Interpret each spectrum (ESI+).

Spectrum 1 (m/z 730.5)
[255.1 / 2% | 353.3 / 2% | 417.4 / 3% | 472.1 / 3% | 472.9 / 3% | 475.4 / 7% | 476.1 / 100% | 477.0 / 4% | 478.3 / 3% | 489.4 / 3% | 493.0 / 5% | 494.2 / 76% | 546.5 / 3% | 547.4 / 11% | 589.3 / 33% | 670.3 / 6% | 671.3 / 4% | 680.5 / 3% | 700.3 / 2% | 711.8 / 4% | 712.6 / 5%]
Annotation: Tentative composition C40H77NO8P+. Elutes at 1084 s.

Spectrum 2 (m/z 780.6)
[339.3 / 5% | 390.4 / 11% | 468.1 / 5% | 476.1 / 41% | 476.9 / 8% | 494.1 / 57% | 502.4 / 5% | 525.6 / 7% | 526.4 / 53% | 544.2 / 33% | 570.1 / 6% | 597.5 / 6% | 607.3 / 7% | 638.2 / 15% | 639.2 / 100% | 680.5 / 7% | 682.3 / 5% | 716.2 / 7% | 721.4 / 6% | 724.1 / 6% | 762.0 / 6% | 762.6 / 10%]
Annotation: Tentative composition C44H79NO8P+. A better scan would help confirm this. Elutes at 1100 s.

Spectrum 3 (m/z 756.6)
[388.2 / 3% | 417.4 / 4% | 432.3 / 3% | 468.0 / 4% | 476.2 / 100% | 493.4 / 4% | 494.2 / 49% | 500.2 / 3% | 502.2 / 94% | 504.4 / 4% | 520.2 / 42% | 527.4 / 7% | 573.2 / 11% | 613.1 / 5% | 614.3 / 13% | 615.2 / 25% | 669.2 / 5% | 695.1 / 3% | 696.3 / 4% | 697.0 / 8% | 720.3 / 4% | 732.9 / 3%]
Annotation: Tentative composition C42H79NO8P+. Elutes at 1126 s.

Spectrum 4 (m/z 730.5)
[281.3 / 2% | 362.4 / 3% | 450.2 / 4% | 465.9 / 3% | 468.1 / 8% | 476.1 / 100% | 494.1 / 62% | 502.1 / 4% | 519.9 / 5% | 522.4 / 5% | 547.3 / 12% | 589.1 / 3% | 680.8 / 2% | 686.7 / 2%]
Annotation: Tentative composition C40H77NO8P+. A better scan would help confirm this. Elutes at 1130 s.

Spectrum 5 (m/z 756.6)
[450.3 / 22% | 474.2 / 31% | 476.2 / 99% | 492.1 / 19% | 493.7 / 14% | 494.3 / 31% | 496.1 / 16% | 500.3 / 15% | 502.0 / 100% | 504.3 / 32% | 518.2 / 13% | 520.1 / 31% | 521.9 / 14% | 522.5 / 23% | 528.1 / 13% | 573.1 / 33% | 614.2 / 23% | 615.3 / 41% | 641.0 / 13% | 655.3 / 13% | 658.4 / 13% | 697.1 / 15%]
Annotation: Tentative composition C42H79NO8P+. Elutes at 1187 s.

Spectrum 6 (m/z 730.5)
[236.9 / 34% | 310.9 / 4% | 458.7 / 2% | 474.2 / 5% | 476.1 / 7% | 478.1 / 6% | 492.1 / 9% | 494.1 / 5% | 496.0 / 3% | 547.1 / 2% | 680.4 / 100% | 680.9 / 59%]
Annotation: Tentative composition C40H77NO8P+. A better scan would help confirm this. Elutes at 1189 s.

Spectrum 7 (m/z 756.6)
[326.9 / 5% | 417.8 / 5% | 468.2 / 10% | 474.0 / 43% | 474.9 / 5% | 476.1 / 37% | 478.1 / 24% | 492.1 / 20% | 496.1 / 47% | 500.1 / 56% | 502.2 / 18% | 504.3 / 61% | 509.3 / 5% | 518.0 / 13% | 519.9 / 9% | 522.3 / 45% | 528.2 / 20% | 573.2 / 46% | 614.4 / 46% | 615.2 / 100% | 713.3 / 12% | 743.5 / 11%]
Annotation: Tentative composition C42H79NO8P+. Elutes at 1219 s.

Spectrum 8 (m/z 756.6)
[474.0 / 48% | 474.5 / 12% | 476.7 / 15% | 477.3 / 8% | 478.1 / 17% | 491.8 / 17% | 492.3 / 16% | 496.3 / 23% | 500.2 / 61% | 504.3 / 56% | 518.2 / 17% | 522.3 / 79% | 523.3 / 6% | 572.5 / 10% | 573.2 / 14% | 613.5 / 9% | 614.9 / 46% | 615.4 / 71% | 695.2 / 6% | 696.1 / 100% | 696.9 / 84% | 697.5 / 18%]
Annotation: Tentative composition C42H79NO8P+. A better scan would help confirm this. Elutes at 1245 s.

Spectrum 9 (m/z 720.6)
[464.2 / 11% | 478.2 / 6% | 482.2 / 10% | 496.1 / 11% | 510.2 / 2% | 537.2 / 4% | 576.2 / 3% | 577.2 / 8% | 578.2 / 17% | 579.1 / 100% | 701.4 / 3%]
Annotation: Tentative composition C39H79NO8P+. Elutes at 1351 s.

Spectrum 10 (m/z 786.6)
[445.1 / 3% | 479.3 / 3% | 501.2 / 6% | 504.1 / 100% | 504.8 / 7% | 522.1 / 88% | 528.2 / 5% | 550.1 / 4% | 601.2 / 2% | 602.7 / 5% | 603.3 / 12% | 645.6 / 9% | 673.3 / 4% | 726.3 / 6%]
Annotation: Tentative composition C44H85NO8P+. Elutes at 1472 s.

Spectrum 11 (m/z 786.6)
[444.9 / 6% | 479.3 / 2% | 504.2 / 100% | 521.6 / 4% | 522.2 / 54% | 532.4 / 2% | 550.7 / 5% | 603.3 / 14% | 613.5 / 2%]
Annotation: Tentative composition C44H85NO8P+. Elutes at 1512 s.

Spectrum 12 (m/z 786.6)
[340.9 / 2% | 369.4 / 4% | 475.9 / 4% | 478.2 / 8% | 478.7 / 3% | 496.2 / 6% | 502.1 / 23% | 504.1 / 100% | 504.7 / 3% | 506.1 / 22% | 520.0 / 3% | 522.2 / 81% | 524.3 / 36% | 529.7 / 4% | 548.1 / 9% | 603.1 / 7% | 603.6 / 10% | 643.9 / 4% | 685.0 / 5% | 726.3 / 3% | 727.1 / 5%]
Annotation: Tentative composition C44H85NO8P+. Elutes at 1570 s.

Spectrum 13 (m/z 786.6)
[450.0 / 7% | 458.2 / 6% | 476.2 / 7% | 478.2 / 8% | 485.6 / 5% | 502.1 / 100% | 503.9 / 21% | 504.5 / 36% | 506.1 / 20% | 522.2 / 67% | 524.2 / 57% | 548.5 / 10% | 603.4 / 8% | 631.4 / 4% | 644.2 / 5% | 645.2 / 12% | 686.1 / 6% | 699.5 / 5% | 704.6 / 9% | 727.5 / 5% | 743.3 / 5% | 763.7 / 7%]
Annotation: Tentative composition C44H85NO8P+. A better scan would help confirm this. Elutes at 1622 s.

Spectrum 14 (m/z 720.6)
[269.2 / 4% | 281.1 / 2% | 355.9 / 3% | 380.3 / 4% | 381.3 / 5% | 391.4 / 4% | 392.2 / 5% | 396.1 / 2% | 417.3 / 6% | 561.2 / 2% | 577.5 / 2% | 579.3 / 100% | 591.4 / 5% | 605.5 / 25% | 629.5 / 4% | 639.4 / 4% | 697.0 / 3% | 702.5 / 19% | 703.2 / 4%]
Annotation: Tentative composition C39H79NO8P+. Elutes at 1771 s.

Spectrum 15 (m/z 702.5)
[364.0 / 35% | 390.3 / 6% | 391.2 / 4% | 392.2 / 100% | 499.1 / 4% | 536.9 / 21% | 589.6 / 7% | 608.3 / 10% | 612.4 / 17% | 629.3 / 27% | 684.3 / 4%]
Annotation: Tentatively the lipid PE 34:0 (C39H78NO8P, [M+H-H2O]+). Elutes at 1804 s.

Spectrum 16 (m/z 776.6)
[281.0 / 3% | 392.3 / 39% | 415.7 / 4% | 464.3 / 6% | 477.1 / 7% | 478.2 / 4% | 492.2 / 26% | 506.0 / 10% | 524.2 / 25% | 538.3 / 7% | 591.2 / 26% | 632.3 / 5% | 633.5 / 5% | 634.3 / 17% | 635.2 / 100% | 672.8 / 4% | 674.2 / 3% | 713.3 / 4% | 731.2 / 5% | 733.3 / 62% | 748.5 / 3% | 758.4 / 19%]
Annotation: Tentative composition C43H87NO8P+. A better scan would help confirm this. Elutes at 1878 s.

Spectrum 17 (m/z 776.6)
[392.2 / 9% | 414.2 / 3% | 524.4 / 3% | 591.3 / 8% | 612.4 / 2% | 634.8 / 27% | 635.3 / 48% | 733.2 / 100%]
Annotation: Tentative composition C43H87NO8P+. A better scan would help confirm this. Elutes at 1924 s.

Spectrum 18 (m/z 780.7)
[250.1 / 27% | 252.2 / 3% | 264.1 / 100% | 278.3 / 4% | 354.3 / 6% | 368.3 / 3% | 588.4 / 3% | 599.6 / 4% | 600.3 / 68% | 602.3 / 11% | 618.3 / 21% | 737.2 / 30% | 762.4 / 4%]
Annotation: Tentative composition C47H90NO7+. A better scan would help confirm this. Elutes at 2326 s.

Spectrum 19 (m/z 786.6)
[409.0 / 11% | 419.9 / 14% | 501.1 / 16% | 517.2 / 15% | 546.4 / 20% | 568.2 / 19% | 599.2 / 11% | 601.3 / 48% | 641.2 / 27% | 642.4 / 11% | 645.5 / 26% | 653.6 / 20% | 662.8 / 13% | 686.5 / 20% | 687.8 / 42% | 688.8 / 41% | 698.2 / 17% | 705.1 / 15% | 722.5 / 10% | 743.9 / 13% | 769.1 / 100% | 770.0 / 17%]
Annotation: Tentative composition C44H85NO8P+. Elutes at 2594 s.

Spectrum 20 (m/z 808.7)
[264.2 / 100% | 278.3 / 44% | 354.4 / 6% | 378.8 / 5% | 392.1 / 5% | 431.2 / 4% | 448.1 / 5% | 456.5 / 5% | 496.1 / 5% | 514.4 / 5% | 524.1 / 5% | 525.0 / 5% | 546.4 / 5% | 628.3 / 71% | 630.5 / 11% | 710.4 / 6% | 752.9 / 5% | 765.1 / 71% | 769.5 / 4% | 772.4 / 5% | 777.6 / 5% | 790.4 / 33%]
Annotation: Tentatively the lipid HexCer 43:1;O2 (C49H95NO8, [M+H-H2O]+). Elutes at 2699 s.

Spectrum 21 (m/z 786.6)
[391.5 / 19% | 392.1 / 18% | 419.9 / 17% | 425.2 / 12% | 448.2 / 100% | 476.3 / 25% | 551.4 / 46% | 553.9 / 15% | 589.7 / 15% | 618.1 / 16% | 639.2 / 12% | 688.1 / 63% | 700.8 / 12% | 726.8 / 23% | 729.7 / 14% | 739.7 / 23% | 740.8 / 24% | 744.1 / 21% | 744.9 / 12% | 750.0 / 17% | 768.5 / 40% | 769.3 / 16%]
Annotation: Tentative composition C44H85NO8P+. Elutes at 2871 s.

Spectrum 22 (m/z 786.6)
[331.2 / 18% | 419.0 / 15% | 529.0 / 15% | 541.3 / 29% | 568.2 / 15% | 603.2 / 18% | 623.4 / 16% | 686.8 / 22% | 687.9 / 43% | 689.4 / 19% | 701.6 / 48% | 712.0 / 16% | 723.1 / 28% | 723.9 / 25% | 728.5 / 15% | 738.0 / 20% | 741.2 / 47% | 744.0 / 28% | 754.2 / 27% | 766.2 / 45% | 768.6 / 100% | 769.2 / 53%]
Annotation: Tentative composition C44H85NO8P+. Elutes at 3165 s.

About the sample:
Sample origin: Homo sapiens
Preparation in this study: Lipid extraction from cultured fibroblasts; lipidomics by LC-MS.
Material: fibroblast cells
Treatment: human cytomegalovirus infection
Project: MetaboLights MTBLS652 - GNPS Infection-Induced Peroxisome Biogenesis Is a Metabolic Strategy for Herpesvirus Replication
